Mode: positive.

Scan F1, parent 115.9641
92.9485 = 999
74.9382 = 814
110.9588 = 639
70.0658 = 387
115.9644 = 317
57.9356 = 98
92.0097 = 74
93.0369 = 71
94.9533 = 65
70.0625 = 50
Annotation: Reads as inorganic or metal-containing ion. Confidence 0.80. Elutes at 38.4 min.

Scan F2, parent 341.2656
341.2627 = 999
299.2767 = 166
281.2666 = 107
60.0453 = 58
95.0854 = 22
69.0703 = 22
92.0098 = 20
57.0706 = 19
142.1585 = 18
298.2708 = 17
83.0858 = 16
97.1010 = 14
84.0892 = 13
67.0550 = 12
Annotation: By mass alone: 97.1010 C7H13+, 95.0854 C7H11+, 83.0858 C6H11+, 69.0703 C5H9+. Elutes at 38.5 min.

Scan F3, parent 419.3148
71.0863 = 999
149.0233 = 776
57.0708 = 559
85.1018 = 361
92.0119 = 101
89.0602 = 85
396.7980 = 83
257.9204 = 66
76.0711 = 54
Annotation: By mass alone: 149.0233 C8H5O3+, 89.0602 C4H9O2+, 85.1018 C6H13+. Often a marker: 149.0233 (phthalate); isomers are possible. Elutes at 39.9 min.

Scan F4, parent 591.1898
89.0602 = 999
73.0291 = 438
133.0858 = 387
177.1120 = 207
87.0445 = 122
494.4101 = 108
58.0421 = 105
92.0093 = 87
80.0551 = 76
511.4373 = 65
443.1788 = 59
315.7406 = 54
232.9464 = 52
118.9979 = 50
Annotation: By mass alone: 133.0858 C6H13O3+, 89.0602 C4H9O2+, 87.0445 C4H7O2+. Often a marker: 133.0858 (polyethylene glycol unit), 89.0602 (polyethylene glycol unit); isomers are possible. Elutes at 38.0 min.

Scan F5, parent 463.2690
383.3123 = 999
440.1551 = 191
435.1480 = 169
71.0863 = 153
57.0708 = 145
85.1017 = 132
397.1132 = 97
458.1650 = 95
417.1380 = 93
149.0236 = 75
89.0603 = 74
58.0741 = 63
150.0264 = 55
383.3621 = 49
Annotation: Tentative composition C21H44NaO7S+. This ion alone may not settle the call. Elutes at 37.8 min.

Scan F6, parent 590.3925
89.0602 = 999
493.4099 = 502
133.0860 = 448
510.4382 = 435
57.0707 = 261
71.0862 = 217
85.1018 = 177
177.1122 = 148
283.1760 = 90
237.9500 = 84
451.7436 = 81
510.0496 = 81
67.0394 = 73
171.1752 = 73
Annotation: Neutral losses: SO3 to 510.4382. By mass alone: 171.1752 C11H23O+, 133.0860 C6H13O3+, 89.0602 C4H9O2+, 85.1018 C6H13+, 71.0862 C5H11+. Often a marker: 133.0860 (polyethylene glycol unit), 89.0602 (polyethylene glycol unit); isomers are possible. Elutes at 37.9 min.

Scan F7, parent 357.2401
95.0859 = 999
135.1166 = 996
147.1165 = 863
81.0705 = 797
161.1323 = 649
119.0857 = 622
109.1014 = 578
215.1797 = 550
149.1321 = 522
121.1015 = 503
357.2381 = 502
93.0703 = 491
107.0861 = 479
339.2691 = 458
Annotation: Tentative composition C18H38KO4+. This ion alone may not settle the call. Confidence 0.59. Elutes at 38.8 min.
Peak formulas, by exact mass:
m/z 357.2381 C18H38KO4+ precursor
m/z 161.1323 C12H17+
m/z 149.1321 C11H17+
m/z 147.1165 C11H15+
m/z 135.1166 C10H15+
m/z 121.1015 C9H13+
m/z 119.0857 C9H11+
m/z 109.1014 C8H13+
m/z 107.0861 C8H11+
m/z 95.0859 C7H11+
m/z 93.0703 C7H9+
m/z 81.0705 C6H9+

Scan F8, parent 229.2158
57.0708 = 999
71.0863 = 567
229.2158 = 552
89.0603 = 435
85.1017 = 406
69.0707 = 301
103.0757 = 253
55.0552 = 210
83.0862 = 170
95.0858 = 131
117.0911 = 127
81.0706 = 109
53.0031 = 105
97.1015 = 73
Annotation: Tentatively Myristic acid, CCCCCCCCCCCCCC(=O)O or a related isomer (C14H28O2, [M+H]+). Class: Fatty Acyls. Confidence 0.64. Elutes at 40.1 min.
Peak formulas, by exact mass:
m/z 229.2158 C14H29O2+ precursor
m/z 117.0911 C6H13O2+
m/z 103.0757 C5H11O2+
m/z 97.1015 C7H13+
m/z 95.0858 C7H11+
m/z 85.1017 C6H13+
m/z 83.0862 C6H11+
m/z 81.0706 C6H9+
m/z 71.0863 C5H11+
m/z 69.0707 C5H9+
m/z 57.0708 C4H9+
m/z 55.0552 C4H7+
Candidates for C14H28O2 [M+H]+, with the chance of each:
Myristic acid, CCCCCCCCCCCCCC(=O)O 30%
something else 70%

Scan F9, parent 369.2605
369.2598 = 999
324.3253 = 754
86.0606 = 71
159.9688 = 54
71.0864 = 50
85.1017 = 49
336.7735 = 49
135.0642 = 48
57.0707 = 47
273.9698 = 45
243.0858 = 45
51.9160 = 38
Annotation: By mass alone: 86.0606 C4H8NO+, 85.1017 C6H13+. Elutes at 40.2 min.

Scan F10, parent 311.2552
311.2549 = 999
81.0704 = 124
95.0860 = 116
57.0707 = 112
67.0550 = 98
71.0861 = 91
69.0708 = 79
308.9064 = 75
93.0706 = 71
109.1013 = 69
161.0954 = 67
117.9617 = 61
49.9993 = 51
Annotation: Likely formula C17H36O3 ([M+Na]+, ion C17H36NaO3+). Class: Organooxygen compounds. This ion alone may not settle the call. Confidence 0.89. Elutes at 40.4 min.
Peak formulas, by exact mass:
m/z 311.2549 C17H36NaO3+ precursor
m/z 109.1013 C8H13+
m/z 95.0860 C7H11+
m/z 93.0706 C7H9+
m/z 81.0704 C6H9+
m/z 71.0861 C5H11+
m/z 69.0708 C5H9+
m/z 67.0550 C5H7+
m/z 57.0707 C4H9+

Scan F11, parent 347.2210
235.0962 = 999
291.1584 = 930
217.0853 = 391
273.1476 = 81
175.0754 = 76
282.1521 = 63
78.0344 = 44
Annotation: The ion is C21H31O4+. A better scan would help confirm this. Elutes at 39.0 min.

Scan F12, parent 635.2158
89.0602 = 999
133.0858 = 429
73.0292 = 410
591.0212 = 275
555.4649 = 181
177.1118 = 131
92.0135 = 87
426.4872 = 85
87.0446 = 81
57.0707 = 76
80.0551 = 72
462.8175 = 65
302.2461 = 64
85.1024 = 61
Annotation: By mass alone: 133.0858 C6H13O3+, 89.0602 C4H9O2+, 87.0446 C4H7O2+. Often a marker: 133.0858 (polyethylene glycol unit), 89.0602 (polyethylene glycol unit); isomers are possible. Elutes at 37.8 min.

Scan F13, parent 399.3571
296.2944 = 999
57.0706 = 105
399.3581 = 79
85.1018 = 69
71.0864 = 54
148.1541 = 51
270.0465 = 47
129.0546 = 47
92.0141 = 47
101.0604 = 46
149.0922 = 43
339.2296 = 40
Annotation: The ion is C23H47N2O3+. Elutes at 38.3 min.

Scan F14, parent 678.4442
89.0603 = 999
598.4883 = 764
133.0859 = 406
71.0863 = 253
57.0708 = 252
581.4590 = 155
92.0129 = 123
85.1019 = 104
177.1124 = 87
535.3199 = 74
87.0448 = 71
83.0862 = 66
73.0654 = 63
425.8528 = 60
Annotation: By mass alone: 133.0859 C6H13O3+, 89.0603 C4H9O2+, 87.0448 C4H7O2+, 83.0862 C6H11+, 73.0654 C4H9O+. Often a marker: 133.0859 (polyethylene glycol unit), 89.0603 (polyethylene glycol unit); isomers are possible. Elutes at 37.9 min.

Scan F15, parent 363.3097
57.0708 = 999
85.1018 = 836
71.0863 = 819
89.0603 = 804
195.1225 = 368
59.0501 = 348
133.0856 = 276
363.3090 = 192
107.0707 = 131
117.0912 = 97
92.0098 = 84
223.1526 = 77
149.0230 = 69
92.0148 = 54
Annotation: [M+H]+ of C20H42O5; probably 3,6,9,12-Tetraoxatetracosan-1-ol, CCCCCCCCCCCCOCCOCCOCCOCCO or a near isomer. Class: Organooxygen compounds. Confidence 0.87. Elutes at 38.0 min.
Peak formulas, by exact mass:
m/z 363.3090 C20H43O5+ precursor
m/z 195.1225 C8H19O5+
m/z 117.0912 C6H13O2+
m/z 107.0707 C4H11O3+
m/z 85.1018 C6H13+
m/z 71.0863 C5H11+
m/z 59.0501 C3H7O+
m/z 57.0708 C4H9+
Candidates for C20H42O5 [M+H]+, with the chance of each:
3,6,9,12-Tetraoxatetracosan-1-ol, CCCCCCCCCCCCOCCOCCOCCOCCO 87%
something else 13%

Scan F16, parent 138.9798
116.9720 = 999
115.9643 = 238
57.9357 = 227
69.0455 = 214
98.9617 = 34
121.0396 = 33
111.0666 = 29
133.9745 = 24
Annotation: Reads as inorganic or metal-containing ion. Confidence 0.80. Elutes at 39.4 min.

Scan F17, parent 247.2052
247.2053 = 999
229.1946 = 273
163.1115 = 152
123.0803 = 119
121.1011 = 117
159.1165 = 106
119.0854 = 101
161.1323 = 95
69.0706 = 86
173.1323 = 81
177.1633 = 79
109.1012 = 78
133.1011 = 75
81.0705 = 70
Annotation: The ion is C17H27O+. Confidence 1.00. Elutes at 40.2 min.
Peak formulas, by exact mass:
m/z 247.2053 C17H27O+ precursor
m/z 177.1633 C13H21+ (loss of C4H6O)
m/z 173.1323 C13H17+ (loss of C4H10O)
m/z 163.1115 C11H15O+ (loss of C6H12)
m/z 161.1323 C12H17+ (loss of C5H10O)
m/z 159.1165 C12H15+ (loss of C5H12O)
m/z 133.1011 C10H13+
m/z 123.0803 C8H11O+
m/z 121.1011 C9H13+
m/z 119.0854 C9H11+
m/z 109.1012 C8H13+
m/z 81.0705 C6H9+
m/z 69.0706 C5H9+
Candidates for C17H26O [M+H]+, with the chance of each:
Acetylcedrene, CC(=O)C1=C(C)C2CC3(C1)C(C)CCC3C2(C)C 9%
C=C1CCC23CC1C(C)(C)C2C(C(C)=O)CC3C 4%
something else 87%

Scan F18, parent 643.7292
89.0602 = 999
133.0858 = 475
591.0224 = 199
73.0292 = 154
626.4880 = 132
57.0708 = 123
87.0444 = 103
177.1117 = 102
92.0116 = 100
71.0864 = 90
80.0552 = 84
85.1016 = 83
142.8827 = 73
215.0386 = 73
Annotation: By mass alone: 89.0602 C4H9O2+, 87.0444 C4H7O2+, 85.1016 C6H13+. Often a marker: 89.0602 (polyethylene glycol unit); isomers are possible. Elutes at 37.8 min.

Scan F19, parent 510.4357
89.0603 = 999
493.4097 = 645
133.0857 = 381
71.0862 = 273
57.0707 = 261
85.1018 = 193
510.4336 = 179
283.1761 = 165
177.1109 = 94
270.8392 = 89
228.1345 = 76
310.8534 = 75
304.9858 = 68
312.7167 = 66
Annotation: Tentatively CCCCCCCCCCCCCCCOCCOCCOCCOCCOCCOCCO or a related isomer (C27H56O7, [M+NH4]+). Class: Organooxygen compounds. Confidence 0.52. Elutes at 38.1 min.
Peak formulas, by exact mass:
m/z 510.4336 C27H60NO7+ precursor
m/z 493.4097 C27H57O7+ (loss of NH3)
m/z 283.1761 C12H27O7+
m/z 85.1018 C6H13+
m/z 71.0862 C5H11+
m/z 57.0707 C4H9+
Candidates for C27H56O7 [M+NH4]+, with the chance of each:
CCCCCCCCCCCCCCCOCCOCCOCCOCCOCCOCCO 35%
something else 65%

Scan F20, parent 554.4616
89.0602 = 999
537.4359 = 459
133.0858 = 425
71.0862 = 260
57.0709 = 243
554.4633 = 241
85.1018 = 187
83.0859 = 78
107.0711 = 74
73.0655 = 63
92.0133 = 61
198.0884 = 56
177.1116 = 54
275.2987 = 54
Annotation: Tentatively CCCCCCCCCCCCCCCOCCOCCOCCOCCOCCOCCOCCO or a related isomer (C29H60O8, [M+NH4]+). Class: Organooxygen compounds. Confidence 0.62. Elutes at 37.8 min.
Peak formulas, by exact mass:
m/z 554.4633 C29H64NO8+ precursor
m/z 107.0711 C4H11O3+
m/z 85.1018 C6H13+
m/z 83.0859 C6H11+
m/z 73.0655 C4H9O+
m/z 71.0862 C5H11+
m/z 57.0709 C4H9+
Candidates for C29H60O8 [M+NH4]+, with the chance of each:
CCCCCCCCCCCCCCCOCCOCCOCCOCCOCCOCCOCCO 62%
something else 38%

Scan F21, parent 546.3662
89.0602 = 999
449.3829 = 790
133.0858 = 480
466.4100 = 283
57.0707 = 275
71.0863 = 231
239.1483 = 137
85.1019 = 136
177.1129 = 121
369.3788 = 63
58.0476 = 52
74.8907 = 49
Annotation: [M+NH4]+ of C25H52O9S; probably CCCCCCCCCCCCCCCOCCOCCOCCOCCOCCOS(=O)(=O)O or a near isomer. Confidence 0.71. Elutes at 38.0 min.
Peak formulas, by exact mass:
m/z 177.1129 C8H17O4+
m/z 133.0858 C6H13O3+
m/z 89.0602 C4H9O2+
m/z 85.1019 C6H13+
m/z 71.0863 C5H11+
m/z 57.0707 C4H9+
Candidates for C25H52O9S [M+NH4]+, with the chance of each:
CCCCCCCCCCCCCCCOCCOCCOCCOCCOCCOS(=O)(=O)O 71%
something else 29%

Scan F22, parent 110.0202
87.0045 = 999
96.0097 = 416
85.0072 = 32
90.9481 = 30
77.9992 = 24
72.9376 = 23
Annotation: Probably not a sample metabolite as such: magnesium adduct ion, MgC2H4N3O+. Confidence 0.92. Elutes at 38.2 min.

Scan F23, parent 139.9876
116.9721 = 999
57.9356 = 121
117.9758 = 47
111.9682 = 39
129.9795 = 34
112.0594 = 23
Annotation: Reads as inorganic or metal-containing ion. Confidence 0.80. Elutes at 39.9 min.

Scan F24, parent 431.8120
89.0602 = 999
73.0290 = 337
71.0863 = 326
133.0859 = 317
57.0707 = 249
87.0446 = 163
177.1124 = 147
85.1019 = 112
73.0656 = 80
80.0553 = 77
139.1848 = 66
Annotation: By mass alone: 133.0859 C6H13O3+, 89.0602 C4H9O2+, 87.0446 C4H7O2+, 73.0290 C3H5O2+. Often a marker: 133.0859 (polyethylene glycol unit), 89.0602 (polyethylene glycol unit); isomers are possible. Elutes at 39.4 min.

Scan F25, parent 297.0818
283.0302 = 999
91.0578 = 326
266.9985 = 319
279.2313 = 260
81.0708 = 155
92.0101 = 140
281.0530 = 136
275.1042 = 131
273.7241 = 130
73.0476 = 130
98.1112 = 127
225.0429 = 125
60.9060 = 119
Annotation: Probably not a sample metabolite as such: iron adduct ion, FeC10H25O4S+. Confidence 0.68. Elutes at 39.4 min.

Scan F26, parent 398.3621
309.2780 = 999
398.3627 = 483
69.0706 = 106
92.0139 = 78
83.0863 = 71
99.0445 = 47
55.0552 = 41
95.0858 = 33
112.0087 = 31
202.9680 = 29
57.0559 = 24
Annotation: Tentative composition C24H48NO3+. A better scan would help confirm this. Elutes at 38.9 min.

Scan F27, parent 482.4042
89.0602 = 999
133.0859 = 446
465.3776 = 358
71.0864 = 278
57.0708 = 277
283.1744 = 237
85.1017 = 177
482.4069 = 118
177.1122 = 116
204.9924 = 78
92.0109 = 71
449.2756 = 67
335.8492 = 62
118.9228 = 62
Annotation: Likely formula C25H52O7 ([M+NH4]+, ion C25H56NO7+). A better scan would help confirm this. Confidence 0.92. Elutes at 40.2 min.
Peak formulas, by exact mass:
m/z 482.4069 C25H56NO7+ precursor
m/z 85.1017 C6H13+
m/z 71.0864 C5H11+
m/z 57.0708 C4H9+
Candidates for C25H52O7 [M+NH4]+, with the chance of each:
CCCCCCCCCCCCCOCCOCCOCCOCCOCCOCCO 43%
something else 57%

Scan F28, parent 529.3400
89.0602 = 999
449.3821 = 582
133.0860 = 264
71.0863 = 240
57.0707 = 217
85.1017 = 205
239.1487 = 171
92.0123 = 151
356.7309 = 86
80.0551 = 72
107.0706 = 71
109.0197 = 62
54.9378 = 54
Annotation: Tentative composition C25H53O9S+. This ion alone may not settle the call. Confidence 0.77. Elutes at 37.9 min.
Peak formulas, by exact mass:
m/z 239.1487 C10H23O6+
m/z 133.0860 C6H13O3+
m/z 107.0706 C4H11O3+
m/z 89.0602 C4H9O2+
m/z 85.1017 C6H13+
m/z 71.0863 C5H11+
m/z 57.0707 C4H9+

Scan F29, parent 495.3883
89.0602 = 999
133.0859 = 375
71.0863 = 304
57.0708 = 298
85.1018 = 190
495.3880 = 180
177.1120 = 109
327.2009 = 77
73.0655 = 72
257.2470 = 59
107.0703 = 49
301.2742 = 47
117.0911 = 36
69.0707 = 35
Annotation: Tentatively Dodecylheptaglycol, CCCCCCCCCCCCOCCOCCOCCOCCOCCOCCOCCO or a related isomer (C26H54O8, [M+H]+). Class: Organooxygen compounds. Confidence 0.50. Elutes at 38.2 min.
Peak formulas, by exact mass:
m/z 495.3880 C26H55O8+ precursor
m/z 301.2742 C18H37O3+
m/z 177.1120 C8H17O4+
m/z 133.0859 C6H13O3+
m/z 107.0703 C4H11O3+
m/z 89.0602 C4H9O2+
m/z 85.1018 C6H13+
m/z 73.0655 C4H9O+
m/z 71.0863 C5H11+
m/z 57.0708 C4H9+
Candidates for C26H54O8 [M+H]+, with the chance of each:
Dodecylheptaglycol, CCCCCCCCCCCCOCCOCCOCCOCCOCCOCCOCCO 50%
something else 50%

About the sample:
MS platform: Q Exactive
Study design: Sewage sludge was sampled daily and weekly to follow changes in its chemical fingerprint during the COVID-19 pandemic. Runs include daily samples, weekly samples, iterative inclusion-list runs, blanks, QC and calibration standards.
Material: sewage sludge
Method: iterative inclusion list acquisition
Study: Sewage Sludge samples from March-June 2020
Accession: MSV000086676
